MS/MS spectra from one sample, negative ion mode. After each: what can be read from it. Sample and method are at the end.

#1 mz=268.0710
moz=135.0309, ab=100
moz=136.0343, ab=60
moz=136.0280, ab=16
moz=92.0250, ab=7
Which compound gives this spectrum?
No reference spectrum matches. No formula scored well. The spectrum may be mixed. It comes off at 3.7 min. Collision energy 35.

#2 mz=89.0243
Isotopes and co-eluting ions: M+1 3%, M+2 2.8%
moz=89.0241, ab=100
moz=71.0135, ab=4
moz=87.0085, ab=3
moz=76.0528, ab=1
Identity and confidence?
Likely formula C3H6O3 ([M-H]-, ion C3H5O3-). It comes off at 3.7 min. Collision energy 35.

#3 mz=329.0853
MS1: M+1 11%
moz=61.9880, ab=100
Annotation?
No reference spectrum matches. No formula scored well. It comes off at 3.7 min. Collision energy 35.

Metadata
Organism or sample type: Homo sapiens
Instrument: Thermo Fusion Tribrid Orbitrap
Clinical group: ulcerative colitis
Material: colon biopsy
Treatment: before FMT-AID
This injection: chromatography: Reversed phase; ACQUITY UPLC CSH C18 (100 x 1 mm, 1.7 um); sample source: Biopsy; factor: Pre-FMT
Project: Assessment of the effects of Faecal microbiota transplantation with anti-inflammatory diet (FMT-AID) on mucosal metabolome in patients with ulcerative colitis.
